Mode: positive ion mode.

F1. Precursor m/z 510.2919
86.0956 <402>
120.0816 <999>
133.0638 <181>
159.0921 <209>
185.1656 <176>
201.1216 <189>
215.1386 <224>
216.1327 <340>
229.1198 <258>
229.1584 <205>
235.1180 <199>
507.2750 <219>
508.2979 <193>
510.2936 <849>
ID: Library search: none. Formula: undetermined. By mass alone: 120.0816 C8H10N+, 86.0956 C5H12N+. Often a marker: 120.0816 (phenylalanine immonium), 86.0956 (leucine or isoleucine immonium); isomers are possible. Elutes at 3.2 min.

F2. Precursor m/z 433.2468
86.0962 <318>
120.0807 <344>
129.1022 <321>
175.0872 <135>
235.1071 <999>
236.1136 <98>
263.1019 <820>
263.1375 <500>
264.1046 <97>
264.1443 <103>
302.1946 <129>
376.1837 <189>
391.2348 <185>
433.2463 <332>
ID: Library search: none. Formula: undetermined. Losses from the precursor: C2H2O to 391.2348. By mass alone: 120.0807 C8H10N+, 86.0962 C5H12N+. Often a marker: 120.0807 (phenylalanine immonium), 86.0962 (leucine or isoleucine immonium); isomers are possible. Elutes at 3.2 min.

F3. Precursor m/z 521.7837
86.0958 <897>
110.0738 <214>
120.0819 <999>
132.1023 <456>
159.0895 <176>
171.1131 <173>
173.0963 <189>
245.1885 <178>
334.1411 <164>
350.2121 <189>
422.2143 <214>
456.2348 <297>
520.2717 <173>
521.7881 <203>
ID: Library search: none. Formula: undetermined. By mass alone: 120.0819 C8H10N+, 86.0958 C5H12N+. Often a marker: 120.0819 (phenylalanine immonium), 86.0958 (leucine or isoleucine immonium); isomers are possible. Elutes at 3.2 min.

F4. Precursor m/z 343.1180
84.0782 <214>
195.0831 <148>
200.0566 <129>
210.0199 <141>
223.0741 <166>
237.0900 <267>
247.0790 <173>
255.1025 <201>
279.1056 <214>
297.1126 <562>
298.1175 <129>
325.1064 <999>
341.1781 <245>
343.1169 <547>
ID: Main product ions: 325.1064 C19H17O5+, 297.1126 C18H17O4+, 237.0900 C16H13O2+. Likely formula C19H18O6 ([M+H]+, ion C19H19O6+). Elutes at 3.3 min.

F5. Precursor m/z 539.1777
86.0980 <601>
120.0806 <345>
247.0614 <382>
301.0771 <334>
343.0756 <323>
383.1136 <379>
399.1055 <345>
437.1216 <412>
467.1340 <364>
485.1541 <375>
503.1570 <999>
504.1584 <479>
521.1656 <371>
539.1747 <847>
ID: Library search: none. Formula: undetermined. Losses from the precursor: H2O to 521.1656, 2 H2O to 503.1570. By mass alone: 120.0806 C8H10N+. Often a marker: 120.0806 (phenylalanine immonium); isomers are possible. Elutes at 3.3 min.

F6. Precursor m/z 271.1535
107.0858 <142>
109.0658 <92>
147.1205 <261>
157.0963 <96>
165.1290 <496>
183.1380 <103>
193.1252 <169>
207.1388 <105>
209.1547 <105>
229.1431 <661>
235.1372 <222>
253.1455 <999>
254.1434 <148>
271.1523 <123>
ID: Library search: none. Formula: undetermined. Losses from the precursor: C2H2O to 229.1431, CH2O2 + H2O to 207.1388. By mass alone: 109.0658 C7H9O+, 107.0858 C8H11+. Elutes at 3.5 min.

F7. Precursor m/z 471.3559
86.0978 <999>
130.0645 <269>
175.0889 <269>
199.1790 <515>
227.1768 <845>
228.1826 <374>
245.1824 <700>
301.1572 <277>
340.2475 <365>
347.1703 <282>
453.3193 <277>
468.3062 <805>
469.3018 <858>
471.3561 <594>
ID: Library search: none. Formula: undetermined. By mass alone: 86.0978 C5H12N+. Often a marker: 86.0978 (leucine or isoleucine immonium); isomers are possible. Elutes at 3.5 min.

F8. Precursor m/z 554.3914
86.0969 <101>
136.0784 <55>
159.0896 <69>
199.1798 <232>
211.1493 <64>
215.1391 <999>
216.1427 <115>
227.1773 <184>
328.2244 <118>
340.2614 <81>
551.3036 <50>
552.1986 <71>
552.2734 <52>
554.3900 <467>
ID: Likely formula C28H51N5O6 ([M+H]+, ion C28H52N5O6+). Elutes at 3.6 min.

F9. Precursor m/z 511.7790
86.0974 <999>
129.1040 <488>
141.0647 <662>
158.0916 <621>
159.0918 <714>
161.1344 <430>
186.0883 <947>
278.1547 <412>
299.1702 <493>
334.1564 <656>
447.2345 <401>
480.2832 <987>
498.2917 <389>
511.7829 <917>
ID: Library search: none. Formula: undetermined. By mass alone: 86.0974 C5H12N+. Often a marker: 86.0974 (leucine or isoleucine immonium); isomers are possible. Elutes at 3.6 min.

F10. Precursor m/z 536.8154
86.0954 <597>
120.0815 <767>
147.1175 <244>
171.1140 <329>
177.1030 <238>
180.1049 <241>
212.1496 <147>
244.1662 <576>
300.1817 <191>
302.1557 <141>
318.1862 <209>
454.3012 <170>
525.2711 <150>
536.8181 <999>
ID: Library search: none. Formula: undetermined. By mass alone: 147.1175 C11H15+, 120.0815 C8H10N+, 86.0954 C5H12N+. Often a marker: 120.0815 (phenylalanine immonium), 86.0954 (leucine or isoleucine immonium); isomers are possible. Elutes at 3.6 min.

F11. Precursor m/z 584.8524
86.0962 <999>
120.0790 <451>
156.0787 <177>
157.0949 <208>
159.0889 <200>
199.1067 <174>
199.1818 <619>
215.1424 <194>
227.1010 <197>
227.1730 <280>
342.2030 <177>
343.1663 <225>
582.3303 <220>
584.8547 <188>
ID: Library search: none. Formula: undetermined. By mass alone: 86.0962 C5H12N+. Often a marker: 86.0962 (leucine or isoleucine immonium); isomers are possible. Elutes at 3.6 min.

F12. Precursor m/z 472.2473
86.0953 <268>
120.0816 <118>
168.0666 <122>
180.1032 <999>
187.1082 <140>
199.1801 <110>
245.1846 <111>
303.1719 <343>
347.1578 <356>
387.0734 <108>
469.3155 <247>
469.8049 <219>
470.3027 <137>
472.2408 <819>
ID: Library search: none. Formula: undetermined. By mass alone: 120.0816 C8H10N+, 86.0953 C5H12N+. Elutes at 3.7 min.

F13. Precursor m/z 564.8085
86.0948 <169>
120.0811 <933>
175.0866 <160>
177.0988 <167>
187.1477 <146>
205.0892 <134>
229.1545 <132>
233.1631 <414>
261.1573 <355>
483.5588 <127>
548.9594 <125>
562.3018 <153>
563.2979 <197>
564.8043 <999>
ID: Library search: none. Formula: undetermined. By mass alone: 120.0811 C8H10N+. Often a marker: 120.0811 (phenylalanine immonium); isomers are possible. Elutes at 3.8 min.

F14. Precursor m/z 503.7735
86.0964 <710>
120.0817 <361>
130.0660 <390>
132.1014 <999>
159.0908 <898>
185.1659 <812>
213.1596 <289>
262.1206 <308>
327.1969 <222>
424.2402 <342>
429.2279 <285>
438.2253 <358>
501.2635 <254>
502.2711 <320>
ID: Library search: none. Formula: undetermined. By mass alone: 130.0660 C9H8N+, 120.0817 C8H10N+, 86.0964 C5H12N+. Often a marker: 130.0660 (indole methylene), 120.0817 (phenylalanine immonium), 86.0964 (leucine or isoleucine immonium); isomers are possible. Elutes at 4.0 min.

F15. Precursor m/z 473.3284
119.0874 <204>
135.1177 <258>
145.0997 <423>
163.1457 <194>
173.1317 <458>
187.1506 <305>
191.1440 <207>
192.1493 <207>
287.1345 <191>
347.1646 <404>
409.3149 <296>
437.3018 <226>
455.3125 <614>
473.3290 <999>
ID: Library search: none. Formula: undetermined. Losses from the precursor: CH2O2 + H2O to 409.3149. By mass alone: 135.1177 C10H15+. Elutes at 4.0 min.

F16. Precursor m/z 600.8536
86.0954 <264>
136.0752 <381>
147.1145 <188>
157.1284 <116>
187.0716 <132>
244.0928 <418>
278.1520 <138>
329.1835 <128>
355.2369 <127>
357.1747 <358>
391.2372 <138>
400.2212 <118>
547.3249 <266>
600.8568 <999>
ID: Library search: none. Formula: undetermined. By mass alone: 86.0954 C5H12N+. Often a marker: 86.0954 (leucine or isoleucine immonium); isomers are possible. Elutes at 4.2 min.

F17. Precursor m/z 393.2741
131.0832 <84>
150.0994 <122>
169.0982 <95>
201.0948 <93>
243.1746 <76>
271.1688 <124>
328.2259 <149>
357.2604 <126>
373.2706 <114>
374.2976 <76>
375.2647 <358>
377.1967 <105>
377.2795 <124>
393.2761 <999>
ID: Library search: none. Formula: undetermined. Losses from the precursor: H2O to 375.2647. Elutes at 4.2 min.

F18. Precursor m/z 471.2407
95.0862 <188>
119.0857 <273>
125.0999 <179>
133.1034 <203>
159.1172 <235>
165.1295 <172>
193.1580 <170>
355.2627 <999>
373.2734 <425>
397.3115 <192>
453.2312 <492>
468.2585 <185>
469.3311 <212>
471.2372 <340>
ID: Best ion formula, uncertain: C24H39O7S+. Much of the strong signal is not assigned to this ion. Elutes at 4.2 min.

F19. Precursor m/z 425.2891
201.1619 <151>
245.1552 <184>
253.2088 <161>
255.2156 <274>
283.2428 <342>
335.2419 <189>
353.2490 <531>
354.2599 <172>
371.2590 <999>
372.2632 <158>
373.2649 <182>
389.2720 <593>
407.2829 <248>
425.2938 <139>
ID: Likely formula C24H40O6 ([M+H]+, ion C24H41O6+). Elutes at 4.3 min.
Possible structures for C24H40O6 [M+H]+ (probability): 10% CC(CCC(=O)O)C1CCC2C3C(O)C(O)C4CC(O)CCC4(C)C3CC(O)C12C | 6% CC(CCC(=O)O)C1CCC2C3C(O)CC4CCC(O)C(O)C4(C)C3CC(O)C12C | 3% CC(CCC(=O)O)C1CCC2C3C(O)CC4C(O)CC(O)CC4(C)C3CC(O)C12C | 81% none of these

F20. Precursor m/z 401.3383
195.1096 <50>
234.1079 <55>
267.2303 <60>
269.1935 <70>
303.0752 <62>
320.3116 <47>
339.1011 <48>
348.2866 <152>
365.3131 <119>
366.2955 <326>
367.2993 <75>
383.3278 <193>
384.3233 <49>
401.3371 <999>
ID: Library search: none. Formula: undetermined. Losses from the precursor: H2O to 383.3278. Elutes at 4.3 min.

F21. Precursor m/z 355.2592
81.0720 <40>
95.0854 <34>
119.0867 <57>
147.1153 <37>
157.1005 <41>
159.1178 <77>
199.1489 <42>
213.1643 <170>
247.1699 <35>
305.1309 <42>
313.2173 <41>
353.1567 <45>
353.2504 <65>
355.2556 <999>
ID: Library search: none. Formula: undetermined. By mass alone: 159.1178 C12H15+, 119.0867 C9H11+, 95.0854 C7H11+. Elutes at 4.4 min.

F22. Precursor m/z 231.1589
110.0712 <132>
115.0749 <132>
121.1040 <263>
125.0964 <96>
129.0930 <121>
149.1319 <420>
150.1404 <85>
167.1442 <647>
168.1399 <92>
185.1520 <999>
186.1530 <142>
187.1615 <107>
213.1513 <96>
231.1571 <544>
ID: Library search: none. Formula: undetermined. Losses from the precursor: CH2O2 + H2O to 167.1442. By mass alone: 167.1442 C11H19O+. Elutes at 4.4 min.

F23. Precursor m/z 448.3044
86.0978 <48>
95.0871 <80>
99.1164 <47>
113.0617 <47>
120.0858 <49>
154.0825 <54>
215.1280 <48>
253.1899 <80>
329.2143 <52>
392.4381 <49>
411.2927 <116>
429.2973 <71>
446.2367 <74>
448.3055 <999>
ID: Composition C24H43NNaO5+; not identified further. Another ion of the same compound would help confirm this. Elutes at 4.5 min.

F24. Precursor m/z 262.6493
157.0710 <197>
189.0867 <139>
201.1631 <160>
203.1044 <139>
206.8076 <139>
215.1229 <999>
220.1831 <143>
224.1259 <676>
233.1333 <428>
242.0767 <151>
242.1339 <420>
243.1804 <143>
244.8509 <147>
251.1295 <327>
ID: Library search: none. Formula: undetermined. Elutes at 4.5 min.

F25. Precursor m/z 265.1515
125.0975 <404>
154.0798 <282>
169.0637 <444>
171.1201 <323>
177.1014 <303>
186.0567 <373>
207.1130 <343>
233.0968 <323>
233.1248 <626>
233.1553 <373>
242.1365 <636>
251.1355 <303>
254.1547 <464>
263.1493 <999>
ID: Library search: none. Formula: undetermined. Losses from the precursor: CH4O to 233.1248. By mass alone: 125.0975 C8H13O+. Elutes at 4.5 min.

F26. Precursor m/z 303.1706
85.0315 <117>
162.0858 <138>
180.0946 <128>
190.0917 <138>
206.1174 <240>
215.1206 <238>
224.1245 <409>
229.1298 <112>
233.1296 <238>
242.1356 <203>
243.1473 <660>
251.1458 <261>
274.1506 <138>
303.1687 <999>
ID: Likely formula C17H22N2O3 ([M+H]+, ion C17H23N2O3+). Elutes at 4.7 min.

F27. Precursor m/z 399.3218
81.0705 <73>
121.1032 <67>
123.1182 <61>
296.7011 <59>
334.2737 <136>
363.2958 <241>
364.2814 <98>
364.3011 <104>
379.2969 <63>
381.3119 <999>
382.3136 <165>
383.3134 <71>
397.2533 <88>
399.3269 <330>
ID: Assigned ions: 381.3119 C22H41N2O3+, 334.2737 C21H36NO2+, 81.0705 C6H9+. Best ion formula, uncertain: C22H43N2O4+. Elutes at 4.7 min.

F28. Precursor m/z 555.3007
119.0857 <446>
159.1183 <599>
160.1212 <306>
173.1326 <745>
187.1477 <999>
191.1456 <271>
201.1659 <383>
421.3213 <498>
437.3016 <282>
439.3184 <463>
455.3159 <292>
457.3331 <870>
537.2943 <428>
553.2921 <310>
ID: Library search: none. Formula: undetermined. By mass alone: 173.1326 C13H17+, 159.1183 C12H15+, 119.0857 C9H11+. Elutes at 4.8 min.

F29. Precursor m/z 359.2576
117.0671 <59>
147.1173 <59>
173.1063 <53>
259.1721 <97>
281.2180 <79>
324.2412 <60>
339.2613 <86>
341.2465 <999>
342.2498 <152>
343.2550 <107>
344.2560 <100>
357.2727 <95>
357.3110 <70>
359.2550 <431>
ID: Likely formula C23H34O3 ([M+H]+, ion C23H35O3+). Elutes at 4.8 min.

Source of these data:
Source: Mus musculus
Mass spectrometer: Bruker impact HD (Q-TOF)
Preparation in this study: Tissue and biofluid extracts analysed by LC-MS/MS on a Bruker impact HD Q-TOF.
Treatment: poly(I:C) (maternal immune stimulation)
Time: embryonic day 17.5
Project: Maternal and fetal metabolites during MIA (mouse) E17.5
Tags: Microbiome, pregnancy, fetomaternal
